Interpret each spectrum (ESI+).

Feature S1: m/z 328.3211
strong (>30%): 155.1431 [C10H19O+] 328.3209 [precursor]
medium (5-30%): 81.0701 [C6H9+] 85.0285 [C4H5O2+] 95.0856 [C7H11+] 97.0650 [C6H9O+] 135.1168 [C10H15+] 153.1275 [C10H17O+] 158.1901 [C10H24N+] 171.1381 [C10H19O2+] 221.0446 256.2642 [C16H34NO+ loss of C4H8O] 270.2794 [C17H36NO+ loss of C3H6O] 293.1383
weak (<5%): 107.0854 [C8H11+] 113.0961 [C7H13O+] 135.0807 155.1070 [C9H15O2+]
Call: Best ion formula, uncertain: C20H42NO2+. Retention 7.7 min.

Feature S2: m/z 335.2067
strong (>30%): 229.1434 [C12H21O4+]
medium (5-30%): 91.0544 [C7H7+] 97.1013 [C7H13+] 107.0856 [C8H11+] 119.0856 [C9H11+] 125.0962 [C8H13O+] 135.0806 [C9H11O+] 145.1013 [C11H13+] 157.1013 [C12H13+] 171.1171 [C13H15+] 173.0963 [C12H13O+] 187.1116 [C13H15O+] 215.1275 [C11H19O4+] 257.1541 271.1691 289.1799 299.1646 317.1752
Call: [M+H]+ of C16H30O7; a weak lead is O=C(O)CCCCCCCCC(=O)OCCOCCOCCO or something close to it. Retention 7.6 min.
Possible structures for C16H30O7 [M+H]+ (probability): O=C(O)CCCCCCCCC(=O)OCCOCCOCCO 0.10; not listed 0.90

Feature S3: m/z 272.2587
strong (>30%): 115.0755 [C6H11O2+] 272.2593 [precursor]
medium (5-30%): 121.0649 195.1017
weak (<5%): 83.0494 [C5H7O+] 93.0700 [C7H9+] 95.0857 [C7H11+] 105.0701 [C8H9+] 135.0804 145.0651 153.0912 158.1900 [C10H24N+] 177.0915 181.0862 223.0979 237.1490 255.1232 255.1601
Call: Best ion formula, uncertain: C16H34NO2+. Retention 7.6 min.

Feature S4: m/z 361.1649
strong (>30%): 81.0700 [C6H9+] 95.0858 [C7H11+] 119.0857 [C9H11+] 133.1012 [C10H13+] 145.1013 [C11H13+] 157.1011 [C12H13+] 159.1169 [C12H15+] 171.1172 [C13H15+] 269.1537 [C18H21O2+ loss of C2H4O4] 297.1488 [C19H21O3+ loss of CH2O2 + H2O] 297.1851 301.1441 [C18H21O4+ loss of C2H4O2] 315.1595 [C19H23O4+ loss of CH2O2] 343.1536 [C20H23O5+ loss of H2O] 343.1917 361.1636 [precursor]
medium (5-30%): 283.1646 315.1960
Call: Ion C20H25O6+, likely [M+H]+ of C20H24O6; structure open. Retention 7.5 min.

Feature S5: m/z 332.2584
strong (>30%): 332.2588 [precursor]
medium (5-30%): 91.0543 [C7H7+] 93.0699 [C7H9+] 95.0856 [C7H11+] 107.0855 [C8H11+] 109.1012 [C8H13+] 198.1491 [C11H20NO2+] 202.1260 248.1317
weak (<5%): 81.0701 [C6H9+] 105.0699 [C8H9+] 119.0856 [C9H11+] 121.1013 [C9H13+] 136.1122 [C9H14N+] 167.0889 199.1893 210.1494 [C12H20NO2+] 314.1799
Call: Best ion formula, uncertain: C21H34NO2+. Retention 7.7 min.

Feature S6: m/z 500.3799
strong (>30%): 89.0599 [C4H9O2+] 117.0912 [C6H13O2+] 125.0962 [C8H13O+] 175.1332 [C9H19O3+]
medium (5-30%): 81.0701 [C6H9+] 97.1013 [C7H13+] 101.0962 [C6H13O+] 107.0858 [C8H11+] 115.0756 [C6H11O2+] 133.0861 [C6H13O3+] 157.1227 [C9H17O2+] 169.1225 [C10H17O2+] 233.1752 [C12H25O4+]
weak (<5%): 83.0858 [C6H11+] 99.0444 [C5H7O2+] 187.1333 [C10H19O3+] 229.1433 [C12H21O4+] 447.3472
Call: [M+NH4]+ of C24H50O9; probably PPG (8), CC(O)COC(C)COC(C)COC(C)COC(C)COC(C)COC(C)COC(C)CO or a near isomer. Retention 7.6 min.
Possible structures for C24H50O9 [M+NH4]+ (probability): PPG (8), CC(O)COC(C)COC(C)COC(C)COC(C)COC(C)COC(C)COC(C)CO 0.39; CC(O)COC(C)COC(C)COC(C)COCC(C)OCC(C)OCC(C)OCC(C)O 0.11; OCCCOCCCOCCCOCCCOCCCOCCCOCCCOCCCO 0.07; not listed 0.43

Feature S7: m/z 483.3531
strong (>30%): 117.0911 [C6H13O2+]
medium (5-30%): 95.0492 [C6H7O+] 95.0857 [C7H11+] 97.0649 [C6H9O+] 99.0803 [C6H11O+] 105.0703 [C8H9+] 107.0856 [C8H11+] 109.0651 [C7H9O+] 115.0755 [C6H11O2+] 119.0857 [C9H11+] 121.1015 [C9H13+] 145.1010 [C11H13+] 175.1331 [C9H19O3+] 233.1742 [C12H25O4+]
weak (<5%): 133.1017 [C10H13+] 135.0808 [C9H11O+] 163.1119 [C11H15O+] 173.0961 [C12H13O+]
Call: [M+H]+ of C24H50O9; probably PPG (8), CC(O)COC(C)COC(C)COC(C)COC(C)COC(C)COC(C)COC(C)CO or a near isomer. Likely class: Organooxygen compounds. Retention 7.7 min.
Possible structures for C24H50O9 [M+H]+ (probability): PPG (8), CC(O)COC(C)COC(C)COC(C)COC(C)COC(C)COC(C)COC(C)CO 0.32; CC(O)COC(C)COC(C)COC(C)COCC(C)OCC(C)OCC(C)OCC(C)O 0.06; not listed 0.62

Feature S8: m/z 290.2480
strong (>30%): 138.1279 [C9H16N+] 290.2481 [precursor]
medium (5-30%): 121.0650 [C8H9O+] 149.0602 181.0861 209.0811
weak (<5%): 91.0543 93.0701 [C7H9+] 107.0859 153.0909 163.0754 213.1118 241.1072 245.1301 249.1122 249.1476 272.1333 272.1694
Call: Composition C19H32NO+; not identified further. A better scan would help confirm this. Retention 7.4 min.

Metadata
Source given for the study: environmental samples
MS platform: Q Exactive
Preparation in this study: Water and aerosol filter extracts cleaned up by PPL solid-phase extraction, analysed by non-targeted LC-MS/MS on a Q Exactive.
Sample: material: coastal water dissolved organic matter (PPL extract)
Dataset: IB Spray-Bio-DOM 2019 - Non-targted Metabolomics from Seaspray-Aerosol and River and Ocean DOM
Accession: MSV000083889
